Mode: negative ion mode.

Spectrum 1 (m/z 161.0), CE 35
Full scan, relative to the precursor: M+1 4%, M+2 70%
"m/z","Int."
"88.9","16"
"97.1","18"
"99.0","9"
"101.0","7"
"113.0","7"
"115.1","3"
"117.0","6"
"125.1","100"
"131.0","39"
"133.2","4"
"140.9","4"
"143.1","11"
Tentative composition C6H3Cl2O-. May be an in-source fragment. RT 26.2 min.

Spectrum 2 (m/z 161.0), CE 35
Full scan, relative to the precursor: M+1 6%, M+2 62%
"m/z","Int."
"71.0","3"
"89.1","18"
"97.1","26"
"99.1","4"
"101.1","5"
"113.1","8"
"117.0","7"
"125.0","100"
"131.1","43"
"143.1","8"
Tentative composition C6H3Cl2O-. May be an in-source fragment. RT 26.2 min.

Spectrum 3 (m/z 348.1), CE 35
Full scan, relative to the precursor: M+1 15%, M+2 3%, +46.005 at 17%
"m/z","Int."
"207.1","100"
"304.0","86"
Tentatively Ampicillin, CC1(C)SC2C(NC(=O)C(N)c3ccccc3)C(=O)N2C1C(=O)O or a related isomer (C16H19N3O4S, [M-H]-). A better scan would help confirm this. Estimated probability 0.56. RT 26.3 min.
Chance of each structure for C16H19N3O4S [M-H]-: Ampicillin, CC1(C)SC2C(NC(=O)C(N)c3ccccc3)C(=O)N2C1C(=O)O 0.56 | CC1(C)SC2CN(NC(=O)Cc3ccccc3)C(=O)N2C1C(=O)O 0.06 | Penicillin T, CC1(C)SC2C(NC(=O)Cc3ccc(N)cc3)C(=O)N2C1C(=O)O 0.06 | cephradine, CC1=C(C(=O)O)N2C(=O)C(NC(=O)C(N)C3=CCC=CC3)C2SC1 0.04 | other 0.28

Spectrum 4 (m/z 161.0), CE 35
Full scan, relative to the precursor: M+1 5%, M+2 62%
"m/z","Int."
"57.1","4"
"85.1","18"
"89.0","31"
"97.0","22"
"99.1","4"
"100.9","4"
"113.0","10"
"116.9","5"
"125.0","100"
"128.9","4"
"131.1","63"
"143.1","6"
Tentative composition C6H3Cl2O-. May be an in-source fragment. RT 26.3 min.

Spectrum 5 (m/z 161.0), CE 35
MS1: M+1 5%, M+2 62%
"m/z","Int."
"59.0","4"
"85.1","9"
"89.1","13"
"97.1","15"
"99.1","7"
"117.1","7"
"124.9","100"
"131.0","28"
Tentative composition C6H3Cl2O-. May be an in-source fragment. RT 26.3 min.

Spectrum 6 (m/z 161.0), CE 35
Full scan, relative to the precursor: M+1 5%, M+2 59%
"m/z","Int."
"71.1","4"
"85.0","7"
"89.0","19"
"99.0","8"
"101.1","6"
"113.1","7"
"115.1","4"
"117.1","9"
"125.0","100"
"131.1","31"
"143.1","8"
Composition C6H3Cl2O-; not identified further. May be an in-source fragment. RT 26.3 min.

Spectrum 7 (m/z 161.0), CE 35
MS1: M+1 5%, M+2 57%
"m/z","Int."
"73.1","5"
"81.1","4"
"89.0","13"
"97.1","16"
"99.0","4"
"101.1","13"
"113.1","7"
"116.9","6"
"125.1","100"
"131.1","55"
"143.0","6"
Composition C6H3Cl2O-; not identified further. May be an in-source fragment. RT 26.4 min.

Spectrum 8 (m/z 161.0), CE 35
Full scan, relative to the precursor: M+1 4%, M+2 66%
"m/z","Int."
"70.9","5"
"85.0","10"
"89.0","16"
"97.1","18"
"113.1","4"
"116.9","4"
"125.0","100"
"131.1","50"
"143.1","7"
Tentative composition C6H3Cl2O-. May be an in-source fragment. RT 26.4 min.

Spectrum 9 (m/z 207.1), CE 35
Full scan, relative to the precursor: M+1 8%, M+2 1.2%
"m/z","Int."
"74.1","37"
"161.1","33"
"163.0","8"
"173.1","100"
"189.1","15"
Tentative composition C10H11N2OS-. May be an in-source fragment. RT 26.4 min.

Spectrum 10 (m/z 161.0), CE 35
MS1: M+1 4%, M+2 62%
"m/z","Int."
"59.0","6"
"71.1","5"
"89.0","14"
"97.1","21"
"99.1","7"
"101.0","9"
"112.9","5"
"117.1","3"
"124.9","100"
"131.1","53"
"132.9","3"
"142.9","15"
Tentative composition C6H3Cl2O-. May be an in-source fragment. RT 26.4 min.

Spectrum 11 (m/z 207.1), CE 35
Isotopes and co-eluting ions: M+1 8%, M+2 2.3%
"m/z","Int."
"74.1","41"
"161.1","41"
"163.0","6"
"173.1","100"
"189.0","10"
Tentative composition C10H11N2OS-. May be an in-source fragment. RT 26.4 min.

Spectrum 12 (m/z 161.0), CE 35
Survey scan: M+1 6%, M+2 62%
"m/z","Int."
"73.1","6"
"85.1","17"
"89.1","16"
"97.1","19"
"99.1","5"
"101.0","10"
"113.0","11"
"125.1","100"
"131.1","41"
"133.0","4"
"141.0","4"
Tentative composition C6H3Cl2O-. May be an in-source fragment. RT 26.5 min.

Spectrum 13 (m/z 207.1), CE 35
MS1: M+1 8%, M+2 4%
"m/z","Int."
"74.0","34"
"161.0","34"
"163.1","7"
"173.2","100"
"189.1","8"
Tentative composition C10H11N2OS-. May be an in-source fragment. RT 26.5 min.

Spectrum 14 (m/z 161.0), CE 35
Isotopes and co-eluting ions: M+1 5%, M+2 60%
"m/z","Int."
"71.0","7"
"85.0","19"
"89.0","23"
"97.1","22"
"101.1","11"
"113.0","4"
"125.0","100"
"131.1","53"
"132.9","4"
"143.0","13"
Tentative composition C6H3Cl2O-. May be an in-source fragment. RT 26.5 min.

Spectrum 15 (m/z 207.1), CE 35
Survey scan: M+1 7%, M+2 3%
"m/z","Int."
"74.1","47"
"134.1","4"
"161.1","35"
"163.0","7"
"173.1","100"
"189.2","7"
Tentative composition C10H11N2OS-. May be an in-source fragment. RT 26.5 min.

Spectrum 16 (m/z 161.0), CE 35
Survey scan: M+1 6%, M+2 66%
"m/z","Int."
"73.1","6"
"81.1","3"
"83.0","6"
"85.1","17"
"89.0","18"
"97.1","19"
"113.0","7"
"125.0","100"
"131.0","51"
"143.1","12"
Tentative composition C6H3Cl2O-. May be an in-source fragment. RT 26.5 min.

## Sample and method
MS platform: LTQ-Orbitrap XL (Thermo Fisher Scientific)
Sample: blank or medium control
Title: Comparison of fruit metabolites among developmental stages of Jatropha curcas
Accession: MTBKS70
